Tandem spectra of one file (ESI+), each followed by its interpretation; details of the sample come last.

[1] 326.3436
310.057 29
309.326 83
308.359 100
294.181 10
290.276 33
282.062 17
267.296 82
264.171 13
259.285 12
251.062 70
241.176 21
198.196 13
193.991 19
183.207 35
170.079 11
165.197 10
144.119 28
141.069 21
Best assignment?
Ion formula probably C21H44NO+. This scan alone may not settle the call. Some main peaks are unassigned, so the spectrum may be mixed. RT = 12.5 min

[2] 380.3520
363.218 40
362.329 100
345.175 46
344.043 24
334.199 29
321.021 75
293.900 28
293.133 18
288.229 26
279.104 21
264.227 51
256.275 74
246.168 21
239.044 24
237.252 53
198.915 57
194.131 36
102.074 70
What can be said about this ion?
Ion formula probably C22H47NNaO2+. Another ion of the same compound would help confirm this. Some main peaks are unassigned, so the spectrum may be mixed. RT = 12.5 min

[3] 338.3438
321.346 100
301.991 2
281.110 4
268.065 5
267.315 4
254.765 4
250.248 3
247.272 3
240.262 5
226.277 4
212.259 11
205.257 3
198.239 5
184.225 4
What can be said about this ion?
Ion formula probably C22H44NO+. This scan alone may not settle the call. Some main peaks are unassigned, so the spectrum may be mixed. RT = 12.6 min

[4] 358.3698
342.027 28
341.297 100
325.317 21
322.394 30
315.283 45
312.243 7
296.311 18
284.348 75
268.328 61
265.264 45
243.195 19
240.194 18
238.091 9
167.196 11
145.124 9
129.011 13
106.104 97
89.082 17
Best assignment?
Composition C22H48NO2+; not identified further. RT = 12.9 min

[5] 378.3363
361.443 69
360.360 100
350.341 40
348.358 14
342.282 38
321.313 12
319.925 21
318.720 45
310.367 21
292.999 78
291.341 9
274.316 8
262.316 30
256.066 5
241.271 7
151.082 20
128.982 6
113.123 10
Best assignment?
Ion formula probably C22H45NNaO2+. Another ion of the same compound would help confirm this. Some main peaks are unassigned, so the spectrum may be mixed. RT = 12.9 min

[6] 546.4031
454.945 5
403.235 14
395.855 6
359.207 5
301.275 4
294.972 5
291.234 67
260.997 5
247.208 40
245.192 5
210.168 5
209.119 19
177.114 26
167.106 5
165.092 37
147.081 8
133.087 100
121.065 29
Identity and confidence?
[M+NH4]+ of C29H52O8; a weak lead is CCCCCCCCCc1ccc(OCCOCCOCCOCCOCCOCCOCCO)cc1 or something close to it. RT = 12.7 min.
Chance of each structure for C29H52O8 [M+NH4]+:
- CCCCCCCCCc1ccc(OCCOCCOCCOCCOCCOCCOCCO)cc1 (0.21)
- CCCCCCC(C)(C)c1ccc(OCCOCCOCCOCCOCCOCCOCCO)cc1 (0.17)
- something else (0.62)
Annotated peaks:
- 121.065 C8H9O+
- 147.081 C10H11O+
- 165.092 C10H13O2+
- 209.119 C12H17O3+
- 245.192 C17H25O+
- 247.208 C17H27O+
- 291.234 C19H31O2+
- 301.275 C18H37O3+
- 359.207 C18H31O7+ (loss of C11H25NO)
- 403.235 C20H35O8+ (loss of C9H21N)

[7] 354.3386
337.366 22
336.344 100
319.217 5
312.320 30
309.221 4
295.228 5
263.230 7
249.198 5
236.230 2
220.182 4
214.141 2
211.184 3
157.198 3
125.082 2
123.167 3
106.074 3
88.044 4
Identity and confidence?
Composition C22H44NO2+; not identified further. This scan alone may not settle the call. Some main peaks are unassigned, so the spectrum may be mixed. RT = 12.9 min

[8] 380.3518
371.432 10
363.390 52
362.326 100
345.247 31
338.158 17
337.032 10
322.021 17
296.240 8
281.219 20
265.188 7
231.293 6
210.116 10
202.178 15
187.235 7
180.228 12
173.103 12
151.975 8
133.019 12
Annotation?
Composition C22H47NNaO2+; not identified further. Another ion of the same compound would help confirm this. Some main peaks are unassigned, so the spectrum may be mixed. RT = 12.9 min

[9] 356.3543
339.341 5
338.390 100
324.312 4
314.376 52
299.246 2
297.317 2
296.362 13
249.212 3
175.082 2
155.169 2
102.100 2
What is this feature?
Ion formula probably C22H46NO2+. Some main peaks are unassigned, so the spectrum may be mixed. RT = 12.7 min

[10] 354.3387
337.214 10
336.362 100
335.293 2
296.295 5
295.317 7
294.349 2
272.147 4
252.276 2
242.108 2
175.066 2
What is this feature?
Ion formula probably C22H44NO2+. Some main peaks are unassigned, so the spectrum may be mixed. RT = 12.5 min

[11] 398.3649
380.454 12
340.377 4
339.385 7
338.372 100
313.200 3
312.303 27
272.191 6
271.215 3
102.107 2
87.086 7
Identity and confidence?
Ion formula probably C24H48NO3+. This scan alone may not settle the call. Some main peaks are unassigned, so the spectrum may be mixed. RT = 12.8 min

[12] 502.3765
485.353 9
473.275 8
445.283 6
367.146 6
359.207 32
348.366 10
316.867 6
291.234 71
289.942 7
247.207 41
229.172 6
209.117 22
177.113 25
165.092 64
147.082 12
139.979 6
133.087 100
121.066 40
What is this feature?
[M+NH4]+ of C27H48O7; a weak lead is CCCCCCCCCc1ccc(OCCOCCOCCOCCOCCOCCO)cc1 or something close to it. Class: Benzene and substituted derivatives. RT = 12.7 min.
Chance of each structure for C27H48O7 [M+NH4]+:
- CCCCCCCCCc1ccc(OCCOCCOCCOCCOCCOCCO)cc1 (0.37)
- CCCCCCC(C)(C)c1ccc(OCCOCCOCCOCCOCCOCCO)cc1 (0.29)
- CCC(C)CCC(CC)c1ccc(OCCOCCOCCOCCOCCOCCO)cc1 (0.04)
- something else (0.30)
Annotated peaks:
- 121.066 C8H9O+
- 147.082 C10H11O+
- 165.092 C10H13O2+
- 247.207 C17H27O+

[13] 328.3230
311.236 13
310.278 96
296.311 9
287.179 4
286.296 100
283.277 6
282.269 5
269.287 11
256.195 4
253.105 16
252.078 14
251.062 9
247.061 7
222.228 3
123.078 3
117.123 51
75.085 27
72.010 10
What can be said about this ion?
Ion formula probably C20H42NO2+. Some main peaks are unassigned, so the spectrum may be mixed. RT = 12.6 min

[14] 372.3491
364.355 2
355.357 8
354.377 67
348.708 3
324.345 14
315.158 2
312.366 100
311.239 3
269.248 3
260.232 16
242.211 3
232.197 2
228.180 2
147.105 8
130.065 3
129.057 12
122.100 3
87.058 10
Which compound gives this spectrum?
Ion formula probably C22H46NO3+. Some main peaks are unassigned, so the spectrum may be mixed. RT = 12.8 min

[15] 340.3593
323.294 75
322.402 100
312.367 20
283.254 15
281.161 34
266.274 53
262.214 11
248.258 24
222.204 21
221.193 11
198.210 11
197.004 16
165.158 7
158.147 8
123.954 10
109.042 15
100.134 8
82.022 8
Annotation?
Ion formula probably C22H46NO+. This scan alone may not settle the call. Some main peaks are unassigned, so the spectrum may be mixed. RT = 12.6 min

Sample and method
Organism: Homo sapiens
Acquired on: LTQ Orbitrap Velos
Preparation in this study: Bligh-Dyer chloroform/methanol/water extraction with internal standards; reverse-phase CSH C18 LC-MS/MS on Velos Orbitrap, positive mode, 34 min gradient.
Run details: treatment: viral protein NSP9 plasmid; material: cells; time: 48 h; strain: HEK293T
Study: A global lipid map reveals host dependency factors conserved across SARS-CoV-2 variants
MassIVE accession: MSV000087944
